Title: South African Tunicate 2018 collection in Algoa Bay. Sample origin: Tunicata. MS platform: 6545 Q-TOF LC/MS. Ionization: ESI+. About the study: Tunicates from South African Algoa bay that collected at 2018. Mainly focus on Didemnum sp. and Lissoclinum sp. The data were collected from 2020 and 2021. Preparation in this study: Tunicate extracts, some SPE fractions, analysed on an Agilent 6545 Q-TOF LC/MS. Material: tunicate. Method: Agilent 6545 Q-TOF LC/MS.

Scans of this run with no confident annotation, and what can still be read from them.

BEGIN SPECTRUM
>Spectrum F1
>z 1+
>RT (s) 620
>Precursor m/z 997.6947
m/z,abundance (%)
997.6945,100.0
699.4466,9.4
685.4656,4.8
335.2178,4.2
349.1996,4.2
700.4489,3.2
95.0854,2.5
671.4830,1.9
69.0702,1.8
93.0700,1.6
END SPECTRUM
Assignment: Ion C57H98NaO12+, likely [M+Na]+ of C57H98O12; structure open. Likely class: Glycerolipids. Confidence 0.89.
Annotated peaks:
- 69.0702: C5H9+
- 93.0700: C7H9+
- 95.0854: C7H11+
- 335.2178: C18H32NaO4+
- 671.4830: C39H68NaO7+
- 997.6945: precursor

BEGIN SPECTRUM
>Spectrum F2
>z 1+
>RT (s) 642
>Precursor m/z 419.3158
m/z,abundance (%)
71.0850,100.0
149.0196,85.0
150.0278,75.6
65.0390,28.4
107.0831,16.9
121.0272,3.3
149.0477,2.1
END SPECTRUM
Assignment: Composition C26H43O4+; not identified further. This scan alone may not settle the call. Much of the strong signal is not assigned to this ion.

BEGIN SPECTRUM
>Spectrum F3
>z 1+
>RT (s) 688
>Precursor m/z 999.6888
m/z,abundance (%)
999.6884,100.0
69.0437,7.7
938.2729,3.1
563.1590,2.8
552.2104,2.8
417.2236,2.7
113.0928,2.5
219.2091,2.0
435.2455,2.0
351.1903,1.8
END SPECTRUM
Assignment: Best ion formula, uncertain: C60H96NaO10+. This scan alone may not settle the call.

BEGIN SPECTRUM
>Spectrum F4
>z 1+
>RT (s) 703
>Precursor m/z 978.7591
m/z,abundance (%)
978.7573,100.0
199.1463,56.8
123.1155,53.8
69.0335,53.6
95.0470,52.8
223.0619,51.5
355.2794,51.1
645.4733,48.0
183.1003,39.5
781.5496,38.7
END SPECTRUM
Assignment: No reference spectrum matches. Formula: undetermined. Fragments with one fitting formula: 69.0335 C4H5O+.

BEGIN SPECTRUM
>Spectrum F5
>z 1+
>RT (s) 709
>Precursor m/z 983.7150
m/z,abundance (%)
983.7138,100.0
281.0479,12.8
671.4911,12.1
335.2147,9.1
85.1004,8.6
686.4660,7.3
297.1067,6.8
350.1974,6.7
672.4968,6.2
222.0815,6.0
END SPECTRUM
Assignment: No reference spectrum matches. Formula: undetermined. Fragments with one fitting formula: 85.1004 C6H13+.

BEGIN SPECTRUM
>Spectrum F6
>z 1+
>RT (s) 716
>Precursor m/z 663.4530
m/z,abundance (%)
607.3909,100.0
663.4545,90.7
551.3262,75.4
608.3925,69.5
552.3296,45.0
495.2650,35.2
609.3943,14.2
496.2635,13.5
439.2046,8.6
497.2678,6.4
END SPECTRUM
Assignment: Ion C42H64O4P+, likely [M+H]+ of C42H63O4P; structure open. This scan alone may not settle the call. Confidence 0.81.
Ranked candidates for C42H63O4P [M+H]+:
- 0.28 Tris(2,4-di-tert-butylphenyl)phosphate, CC(C)(C)c1ccc(OP(=O)(Oc2ccc(C(C)(C)C)cc2C(C)(C)C)Oc2ccc(C(C)(C)C)cc2C(C)(C)C)c(C(C)(C)C)c1
- 0.03 CC(C)(C)c1cc(OP(=O)(Oc2ccc(C(C)(C)C)cc2C(C)(C)C)Oc2ccc(C(C)(C)C)cc2C(C)(C)C)cc(C(C)(C)C)c1
- 0.69 not listed
Annotated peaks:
- 439.2046: C26H32O4P+
- 495.2650: C30H40O4P+
- 551.3262: C34H48O4P+
- 607.3909: C38H56O4P+ loss of C4H8
- 663.4545: precursor

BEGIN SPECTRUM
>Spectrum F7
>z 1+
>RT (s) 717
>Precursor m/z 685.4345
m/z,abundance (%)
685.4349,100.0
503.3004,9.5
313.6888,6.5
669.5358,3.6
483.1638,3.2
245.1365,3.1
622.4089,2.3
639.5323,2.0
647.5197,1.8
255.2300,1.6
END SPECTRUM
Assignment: Composition C42H63NaO4P+; not identified further. Another ion of the same compound would help confirm this.

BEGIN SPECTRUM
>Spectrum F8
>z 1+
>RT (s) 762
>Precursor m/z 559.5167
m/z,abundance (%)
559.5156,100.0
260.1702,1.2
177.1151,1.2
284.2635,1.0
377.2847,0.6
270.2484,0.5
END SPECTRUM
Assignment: Best ion formula, uncertain: C34H68N2NaO2+. Another ion of the same compound would help confirm this.
